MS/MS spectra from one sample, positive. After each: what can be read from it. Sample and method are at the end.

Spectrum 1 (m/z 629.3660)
  86.0963 -> 95 = C5H12N+
  120.0807 -> 89 = C8H10N+
  127.0865 -> 237 = C6H11N2O+
  148.0668 -> 11
  148.0709 -> 17
  148.0749 -> 21
  148.0793 -> 25
  148.0835 -> 26
  148.0877 -> 17
  148.0918 -> 18
  148.0959 -> 13
  155.0814 -> 222 = C7H11N2O2+
  183.1491 -> 454 = C10H19N2O+
  211.1439 -> 387 = C11H19N2O2+
  217.1334 -> 70 = C13H17N2O+
  223.1438 -> 12
  229.1545 -> 42 = C11H21N2O3+
  231.1701 -> 55 = C11H23N2O3+
  245.1283 -> 54 = C14H17N2O2+
  256.1440 -> 26
  274.1546 -> 28
  284.1391 -> 118 = C16H18N3O2+
  302.1497 -> 78 = C16H20N3O3+
  310.2125 -> 17
  328.2228 -> 997 = C16H30N3O4+
  370.2126 -> 19
  371.2074 -> 50 = C20H27N4O3+
  373.2224 -> 16
  399.2023 -> 66 = C21H27N4O4+
  401.2178 -> 13
  475.2911 -> 111 = C25H39N4O5+ (loss of C7H10N2O2)
  484.2912 -> 73 = C26H38N5O4+ (loss of C6H11NO3)
  512.2863 -> 202 = C27H38N5O5+ (loss of C5H11NO2)
  583.3586 -> 15
  611.3541 -> 60 = C32H47N6O6+ (loss of H2O)
  629.3651 -> 1000 = precursor
Interpretation: [M+H]+ of C32H48N6O7; a weak lead is CCC(C)C(NC(=O)C1CCCN1C(=O)C(Cc1ccccc1)NC(=O)C1CCCN1C(=O)CN)C(=O)NC(C(=O)O)C(C)C or something close to it. It comes off at 475 s.
Structure candidates for C32H48N6O7 [M+H]+, most likely first: CCC(C)C(NC(=O)C1CCCN1C(=O)C(Cc1ccccc1)NC(=O)C1CCCN1C(=O)CN)C(=O)NC(C(=O)O)C(C)C: 0.42; CC(C)CC(NC(=O)C1CCCN1C(=O)C(Cc1ccccc1)NC(=O)C1CCCN1C(=O)CN)C(=O)NC(C(=O)O)C(C)C (in silico): 0.07; something else: 0.51

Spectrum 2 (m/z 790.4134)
  120.0807 -> 34 = C8H10N+
  127.0865 -> 37 = C6H11N2O+
  136.0756 -> 48 = C8H10NO+
  155.0814 -> 46 = C7H11N2O2+
  183.1491 -> 10 = C10H19N2O+
  217.1335 -> 23 = C13H17N2O+
  229.1545 -> 185 = C11H21N2O3+
  233.1283 -> 39 = C13H17N2O2+
  245.1282 -> 17 = C14H17N2O2+
  252.1341 -> 8 = C12H18N3O3+
  261.1232 -> 42 = C14H17N2O3+
  270.1447 -> 12 = C12H20N3O4+
  286.1759 -> 65 = C13H24N3O4+
  318.1447 -> 6
  337.2232 -> 18 = C17H29N4O3+
  365.2184 -> 7
  383.2289 -> 188 = C18H31N4O5+
  390.1812 -> 24 = C23H24N3O3+
  408.1918 -> 20
  505.2444 -> 7
  530.2972 -> 41 = C27H40N5O6+
  534.2719 -> 5
  562.2665 -> 13
  627.3491 -> 8 = C32H47N6O7+ (loss of C9H9NO2)
  790.4130 -> 1000 = precursor
Interpretation: Likely CCC(C)C(NC(=O)C1CCCN1C(=O)CNC(=O)C1CCCN1C(=O)C(Cc1ccccc1)NC(=O)C1CCCN1C(=O)C(N)Cc1ccc(O)cc1)C(=O)O or a close isomer (C41H55N7O9, [M+H]+). It comes off at 476 s.
Structure candidates for C41H55N7O9 [M+H]+, most likely first: CCC(C)C(NC(=O)C1CCCN1C(=O)CNC(=O)C1CCCN1C(=O)C(Cc1ccccc1)NC(=O)C1CCCN1C(=O)C(N)Cc1ccc(O)cc1)C(=O)O: 0.72; something else: 0.28

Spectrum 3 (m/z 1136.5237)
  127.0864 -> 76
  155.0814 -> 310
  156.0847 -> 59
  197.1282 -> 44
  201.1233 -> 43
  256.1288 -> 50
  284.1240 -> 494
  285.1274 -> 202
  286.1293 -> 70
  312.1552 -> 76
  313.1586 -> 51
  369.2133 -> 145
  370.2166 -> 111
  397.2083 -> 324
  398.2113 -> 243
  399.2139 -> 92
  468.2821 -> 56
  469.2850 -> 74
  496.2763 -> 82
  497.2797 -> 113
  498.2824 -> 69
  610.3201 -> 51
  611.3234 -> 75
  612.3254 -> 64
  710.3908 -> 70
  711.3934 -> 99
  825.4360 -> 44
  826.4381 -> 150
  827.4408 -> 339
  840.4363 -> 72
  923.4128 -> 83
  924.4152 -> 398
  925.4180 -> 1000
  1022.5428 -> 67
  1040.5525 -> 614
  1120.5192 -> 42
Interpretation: Low-mass fragments fit 155.0814 C7H11N2O2+, 127.0864 C6H11N2O+. It comes off at 476 s.

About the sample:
Sample origin: Escherichia coli
Mass spectrometer: Orbitrap Fusion Lumos
Preparation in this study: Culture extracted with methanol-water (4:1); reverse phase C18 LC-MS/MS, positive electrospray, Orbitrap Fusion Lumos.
Run details: strain: BL21(DE3); genotype: expressing Bifidobacterium bile salt hydrolase; extract: methanol-water (4:1); bile acid set: unconjugated (CD); treatment: untreated; method: C18 reverse phase, positive ESI, Orbitrap Fusion Lumos; material: bacterial culture
Project: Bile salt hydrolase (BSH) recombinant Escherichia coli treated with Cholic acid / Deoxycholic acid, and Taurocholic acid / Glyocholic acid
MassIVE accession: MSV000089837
